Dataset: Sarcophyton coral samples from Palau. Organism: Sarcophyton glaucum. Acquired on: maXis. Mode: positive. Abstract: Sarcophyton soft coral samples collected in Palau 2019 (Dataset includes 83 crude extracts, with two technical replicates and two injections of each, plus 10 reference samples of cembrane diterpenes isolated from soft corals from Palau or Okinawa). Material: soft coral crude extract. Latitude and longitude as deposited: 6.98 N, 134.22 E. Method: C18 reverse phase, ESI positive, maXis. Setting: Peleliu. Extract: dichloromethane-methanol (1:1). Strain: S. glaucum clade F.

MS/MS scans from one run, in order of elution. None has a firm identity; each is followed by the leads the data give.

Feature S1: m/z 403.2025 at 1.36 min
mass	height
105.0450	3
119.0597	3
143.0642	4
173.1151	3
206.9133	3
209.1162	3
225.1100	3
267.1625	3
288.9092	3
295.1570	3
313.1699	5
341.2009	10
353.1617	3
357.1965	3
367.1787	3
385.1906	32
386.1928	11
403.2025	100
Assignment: Losses from the precursor: H2O to 385.1906, CH2O2 to 357.1965. Small ions: 105.0450 C6H5N2+. No formula scored well. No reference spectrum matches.

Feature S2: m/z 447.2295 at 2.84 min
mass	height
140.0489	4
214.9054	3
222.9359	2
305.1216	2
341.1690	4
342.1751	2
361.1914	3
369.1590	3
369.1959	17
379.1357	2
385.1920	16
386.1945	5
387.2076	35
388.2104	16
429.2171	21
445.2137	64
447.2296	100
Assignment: Losses from the precursor: H2O to 429.2171, C2H4O2 to 387.2076. Formula candidates: C27H31N2O4+ (67% of fragment height). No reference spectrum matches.

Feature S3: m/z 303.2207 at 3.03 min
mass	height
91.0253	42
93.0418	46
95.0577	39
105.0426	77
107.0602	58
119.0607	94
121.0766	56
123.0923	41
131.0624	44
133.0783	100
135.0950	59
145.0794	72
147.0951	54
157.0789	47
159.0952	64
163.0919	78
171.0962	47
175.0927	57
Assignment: No formula scored well. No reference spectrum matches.

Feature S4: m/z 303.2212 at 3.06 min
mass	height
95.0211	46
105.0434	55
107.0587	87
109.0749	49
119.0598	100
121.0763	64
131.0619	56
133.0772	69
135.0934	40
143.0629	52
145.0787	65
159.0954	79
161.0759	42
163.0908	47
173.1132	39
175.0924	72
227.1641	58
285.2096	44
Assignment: Losses from the precursor: H2O to 285.2096. No formula scored well. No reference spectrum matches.

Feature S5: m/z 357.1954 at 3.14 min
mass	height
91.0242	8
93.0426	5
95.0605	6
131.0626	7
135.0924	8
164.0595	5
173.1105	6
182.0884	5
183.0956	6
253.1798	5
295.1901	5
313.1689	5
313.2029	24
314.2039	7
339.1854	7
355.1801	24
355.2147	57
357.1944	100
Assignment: Small ions: 95.0605 C5H7N2+. No formula scored well. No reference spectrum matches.

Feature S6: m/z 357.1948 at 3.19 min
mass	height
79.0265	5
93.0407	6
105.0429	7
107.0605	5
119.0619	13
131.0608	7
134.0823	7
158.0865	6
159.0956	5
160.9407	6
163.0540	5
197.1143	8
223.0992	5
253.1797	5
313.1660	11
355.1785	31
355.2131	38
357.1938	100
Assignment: Small ions: 131.0608 C8H7N2+, 107.0605 C6H7N2+. No formula scored well. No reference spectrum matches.

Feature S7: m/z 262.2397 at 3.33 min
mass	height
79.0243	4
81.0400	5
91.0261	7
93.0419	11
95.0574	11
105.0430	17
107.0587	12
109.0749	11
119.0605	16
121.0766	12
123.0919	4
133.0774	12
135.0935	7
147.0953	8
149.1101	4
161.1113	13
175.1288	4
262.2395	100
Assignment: No formula scored well. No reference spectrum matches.

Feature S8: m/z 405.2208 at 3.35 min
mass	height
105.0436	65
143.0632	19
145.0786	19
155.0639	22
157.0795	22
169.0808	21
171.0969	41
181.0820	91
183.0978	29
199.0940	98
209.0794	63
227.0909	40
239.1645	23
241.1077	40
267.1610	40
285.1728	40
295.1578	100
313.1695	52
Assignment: No formula scored well. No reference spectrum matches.

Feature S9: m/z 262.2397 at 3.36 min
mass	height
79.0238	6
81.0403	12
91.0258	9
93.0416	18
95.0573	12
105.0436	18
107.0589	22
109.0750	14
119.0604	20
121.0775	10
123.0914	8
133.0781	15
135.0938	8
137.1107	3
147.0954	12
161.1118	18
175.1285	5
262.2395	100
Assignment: No formula scored well. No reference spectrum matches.

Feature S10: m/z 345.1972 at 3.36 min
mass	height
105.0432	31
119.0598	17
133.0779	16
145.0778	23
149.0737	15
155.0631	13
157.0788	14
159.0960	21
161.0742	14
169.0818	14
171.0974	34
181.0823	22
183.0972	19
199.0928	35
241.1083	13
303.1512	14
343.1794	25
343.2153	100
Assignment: Small ions: 119.0598 C7H7N2+. No formula scored well. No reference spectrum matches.

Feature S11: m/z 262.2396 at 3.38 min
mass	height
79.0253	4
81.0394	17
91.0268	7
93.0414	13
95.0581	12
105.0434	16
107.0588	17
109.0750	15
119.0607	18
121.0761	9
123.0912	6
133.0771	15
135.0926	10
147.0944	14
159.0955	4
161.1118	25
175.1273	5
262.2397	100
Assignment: No formula scored well. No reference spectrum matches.

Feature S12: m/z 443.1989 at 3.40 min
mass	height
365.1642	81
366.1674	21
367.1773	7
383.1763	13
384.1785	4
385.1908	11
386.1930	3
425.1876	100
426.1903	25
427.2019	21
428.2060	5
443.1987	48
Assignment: Losses from the precursor: H2O to 425.1876, C2H4O2 to 383.1763. No formula scored well. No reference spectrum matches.

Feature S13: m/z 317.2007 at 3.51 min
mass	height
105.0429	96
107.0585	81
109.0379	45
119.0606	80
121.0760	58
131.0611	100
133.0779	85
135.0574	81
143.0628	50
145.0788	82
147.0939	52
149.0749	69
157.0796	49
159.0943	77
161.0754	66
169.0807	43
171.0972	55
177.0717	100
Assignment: Small ions: 121.0760 C7H9N2+, 119.0606 C7H7N2+. No formula scored well. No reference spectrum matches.

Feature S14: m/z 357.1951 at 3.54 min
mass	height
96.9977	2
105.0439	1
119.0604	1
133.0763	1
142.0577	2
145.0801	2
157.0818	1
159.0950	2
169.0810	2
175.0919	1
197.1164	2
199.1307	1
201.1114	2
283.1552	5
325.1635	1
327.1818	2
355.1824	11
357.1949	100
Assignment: Small ions: 133.0763 C8H9N2+, 119.0604 C7H7N2+. No formula scored well. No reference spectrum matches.

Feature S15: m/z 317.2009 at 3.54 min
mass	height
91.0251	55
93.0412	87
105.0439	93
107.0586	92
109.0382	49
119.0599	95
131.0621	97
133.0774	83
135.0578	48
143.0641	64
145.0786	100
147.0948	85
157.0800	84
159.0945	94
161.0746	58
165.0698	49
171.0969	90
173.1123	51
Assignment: Small ions: 119.0599 C7H7N2+. No formula scored well. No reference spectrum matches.

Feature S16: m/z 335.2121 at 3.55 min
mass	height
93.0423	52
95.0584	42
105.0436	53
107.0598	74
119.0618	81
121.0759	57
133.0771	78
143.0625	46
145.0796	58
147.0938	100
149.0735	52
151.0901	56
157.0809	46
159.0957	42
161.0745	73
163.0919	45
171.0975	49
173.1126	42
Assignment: Small ions: 121.0759 C7H9N2+. No formula scored well. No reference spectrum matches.

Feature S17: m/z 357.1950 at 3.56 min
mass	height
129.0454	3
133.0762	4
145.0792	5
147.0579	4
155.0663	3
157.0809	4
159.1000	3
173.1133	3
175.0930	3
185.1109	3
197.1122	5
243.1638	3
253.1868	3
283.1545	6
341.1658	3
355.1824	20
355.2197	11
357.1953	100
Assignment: Small ions: 133.0762 C8H9N2+. No formula scored well. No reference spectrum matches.

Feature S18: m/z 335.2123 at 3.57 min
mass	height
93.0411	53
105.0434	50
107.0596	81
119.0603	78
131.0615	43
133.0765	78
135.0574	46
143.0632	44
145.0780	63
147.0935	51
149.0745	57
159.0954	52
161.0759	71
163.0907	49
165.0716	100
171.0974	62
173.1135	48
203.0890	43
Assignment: Small ions: 133.0765 C8H9N2+, 119.0603 C7H7N2+. No formula scored well. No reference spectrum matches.

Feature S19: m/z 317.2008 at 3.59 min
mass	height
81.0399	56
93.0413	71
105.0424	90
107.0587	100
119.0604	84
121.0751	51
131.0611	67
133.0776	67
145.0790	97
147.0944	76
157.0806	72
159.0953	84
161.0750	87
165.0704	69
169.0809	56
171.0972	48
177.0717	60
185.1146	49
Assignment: Small ions: 165.0704 C13H9+, 119.0604 C7H7N2+. No formula scored well. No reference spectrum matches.

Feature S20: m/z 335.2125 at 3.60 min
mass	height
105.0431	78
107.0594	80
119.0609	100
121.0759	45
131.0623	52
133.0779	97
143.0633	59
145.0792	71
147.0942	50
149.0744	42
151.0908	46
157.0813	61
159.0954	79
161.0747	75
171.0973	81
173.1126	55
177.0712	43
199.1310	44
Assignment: Small ions: 121.0759 C7H9N2+, 119.0609 C7H7N2+. No formula scored well. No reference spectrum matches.

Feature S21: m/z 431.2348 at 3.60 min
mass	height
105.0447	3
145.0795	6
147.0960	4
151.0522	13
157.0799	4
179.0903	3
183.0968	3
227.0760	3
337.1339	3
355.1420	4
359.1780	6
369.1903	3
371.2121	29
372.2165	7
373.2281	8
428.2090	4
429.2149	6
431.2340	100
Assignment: Losses from the precursor: C2H4O2 to 371.2121. Small ions: 105.0447 C6H5N2+. No formula scored well. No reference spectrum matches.

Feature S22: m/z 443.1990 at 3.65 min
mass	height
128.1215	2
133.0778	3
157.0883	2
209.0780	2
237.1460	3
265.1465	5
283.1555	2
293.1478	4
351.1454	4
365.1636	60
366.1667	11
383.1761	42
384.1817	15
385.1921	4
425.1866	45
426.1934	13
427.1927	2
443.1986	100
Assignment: Losses from the precursor: H2O to 425.1866, C2H4O2 to 383.1761. No formula scored well. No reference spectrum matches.

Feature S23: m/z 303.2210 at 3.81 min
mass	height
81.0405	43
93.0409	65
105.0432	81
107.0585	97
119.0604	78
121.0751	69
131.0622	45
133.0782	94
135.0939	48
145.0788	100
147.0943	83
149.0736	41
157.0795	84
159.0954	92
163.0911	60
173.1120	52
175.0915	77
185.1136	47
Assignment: No formula scored well. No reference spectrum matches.

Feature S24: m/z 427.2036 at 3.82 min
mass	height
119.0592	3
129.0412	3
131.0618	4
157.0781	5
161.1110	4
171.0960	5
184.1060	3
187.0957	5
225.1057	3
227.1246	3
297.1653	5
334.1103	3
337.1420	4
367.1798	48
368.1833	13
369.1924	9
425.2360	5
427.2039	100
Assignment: Best ion formula, uncertain: C24H28FN2O4+.

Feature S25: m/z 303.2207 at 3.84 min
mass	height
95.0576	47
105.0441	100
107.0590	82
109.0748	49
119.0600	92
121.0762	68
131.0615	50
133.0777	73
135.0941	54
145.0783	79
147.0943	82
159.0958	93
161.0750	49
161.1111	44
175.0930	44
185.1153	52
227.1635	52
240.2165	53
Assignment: No formula scored well. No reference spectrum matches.
